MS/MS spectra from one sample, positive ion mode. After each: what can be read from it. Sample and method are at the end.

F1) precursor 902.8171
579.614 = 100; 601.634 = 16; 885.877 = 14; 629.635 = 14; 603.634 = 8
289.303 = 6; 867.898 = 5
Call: Best ion formula, uncertain: C57H108NO6+. Retention time: 1723 s.

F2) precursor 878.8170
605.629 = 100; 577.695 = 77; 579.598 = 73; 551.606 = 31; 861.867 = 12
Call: Best ion formula, uncertain: C55H108NO6+. Retention time: 1727 s.

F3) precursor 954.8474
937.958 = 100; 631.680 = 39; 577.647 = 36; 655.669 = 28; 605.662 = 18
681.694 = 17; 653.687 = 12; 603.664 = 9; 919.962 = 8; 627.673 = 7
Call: The ion is C61H112NO6+. A better scan would help confirm this. Retention time: 1720 s.

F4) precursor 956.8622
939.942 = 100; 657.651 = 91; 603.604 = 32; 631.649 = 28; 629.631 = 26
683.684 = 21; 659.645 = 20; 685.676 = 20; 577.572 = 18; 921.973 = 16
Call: Best ion formula, uncertain: C61H114NO6+. Retention time: 1737 s.

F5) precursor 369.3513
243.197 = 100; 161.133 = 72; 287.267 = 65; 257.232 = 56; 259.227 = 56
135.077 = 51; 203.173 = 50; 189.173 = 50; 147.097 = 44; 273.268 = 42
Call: Best ion formula, uncertain: C27H45+. A better scan would help confirm this. Much of the strong signal is not assigned to this ion. Retention time: 1722 s.

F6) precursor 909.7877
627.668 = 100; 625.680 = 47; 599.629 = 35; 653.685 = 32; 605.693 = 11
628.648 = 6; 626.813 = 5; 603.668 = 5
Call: The ion is C57H106NaO6+. A better scan would help confirm this. Retention time: 1728 s.

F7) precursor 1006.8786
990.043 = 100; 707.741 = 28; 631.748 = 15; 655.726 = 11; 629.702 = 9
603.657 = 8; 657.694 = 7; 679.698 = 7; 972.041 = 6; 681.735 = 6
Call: Best ion formula, uncertain: C65H116NO6+. Much of the strong signal is not assigned to this ion. Retention time: 1718 s.

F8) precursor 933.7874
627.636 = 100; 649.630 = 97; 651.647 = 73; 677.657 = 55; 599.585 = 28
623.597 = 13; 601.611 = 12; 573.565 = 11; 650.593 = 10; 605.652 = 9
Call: Best ion formula, uncertain: C59H106NaO6+. A better scan would help confirm this. Retention time: 1717 s.

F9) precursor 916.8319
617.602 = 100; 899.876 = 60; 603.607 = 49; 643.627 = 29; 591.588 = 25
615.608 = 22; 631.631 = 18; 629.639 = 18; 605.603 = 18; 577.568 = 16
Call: Best ion formula, uncertain: C58H110NO6+. Retention time: 1720 s.

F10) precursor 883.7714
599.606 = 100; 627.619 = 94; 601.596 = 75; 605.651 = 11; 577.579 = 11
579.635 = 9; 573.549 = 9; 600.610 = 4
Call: The ion is C55H104NaO6+. A better scan would help confirm this. Retention time: 1732 s.

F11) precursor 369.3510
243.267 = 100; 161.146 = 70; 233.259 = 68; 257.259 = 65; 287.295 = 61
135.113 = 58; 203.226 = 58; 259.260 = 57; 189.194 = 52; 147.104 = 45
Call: Best ion formula, uncertain: C27H45+. A better scan would help confirm this. Much of the strong signal is not assigned to this ion. Retention time: 1732 s.

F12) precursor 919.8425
620.571 = 100; 619.567 = 57 C40H75O4+; 592.540 = 55; 632.571 = 53; 591.535 = 33 C38H71O4+
95.085 = 30 C7H11+; 604.539 = 28; 109.101 = 26 C8H13+; 631.567 = 25 C41H75O4+; 603.535 = 17 C39H71O4+
Call: Best ion formula, uncertain: C57H111N2O6+. This ion alone may not settle the call. Estimated probability 0.76. Retention time: 1735 s.

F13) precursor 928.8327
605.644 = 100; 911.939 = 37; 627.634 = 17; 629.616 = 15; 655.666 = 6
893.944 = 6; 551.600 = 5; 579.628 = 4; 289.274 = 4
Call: Best ion formula, uncertain: C59H110NO6+. Retention time: 1722 s.

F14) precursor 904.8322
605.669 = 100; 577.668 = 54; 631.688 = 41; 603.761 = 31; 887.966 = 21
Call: Best ion formula, uncertain: C57H110NO6+. Retention time: 1724 s.

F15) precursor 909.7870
627.605 = 100 C41H80NaO2+; 625.632 = 65; 653.626 = 27 C45H81O2+; 599.536 = 22; 605.605 = 11 C44H77+
628.568 = 9; 626.833 = 8; 601.599 = 7; 655.648 = 6; 603.633 = 5
Call: Likely formula C57H106O6 ([M+Na]+, ion C57H106NaO6+). Class: Glycerolipids. A better scan would help confirm this. Estimated probability 0.89. Retention time: 1737 s.

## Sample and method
Species: Homo sapiens
MS platform: LTQ Orbitrap Velos
Preparation in this study: Lipids extracted from cell monolayers by chloroform/methanol (MPLEx); lipid phase analysed by LC-MS/MS on an LTQ Orbitrap Velos, positive mode.
Sample: time: 24 h; method: lipidomics LC-MS/MS positive mode, LTQ Orbitrap Velos; material: hepatocarcinoma cell line cells; treatment: mock infection (no virus); extract: chloroform/methanol lipid phase (MPLEx)
Study: Hepatocarcinoma cell line Lipidome response to Ebola (GNPS)
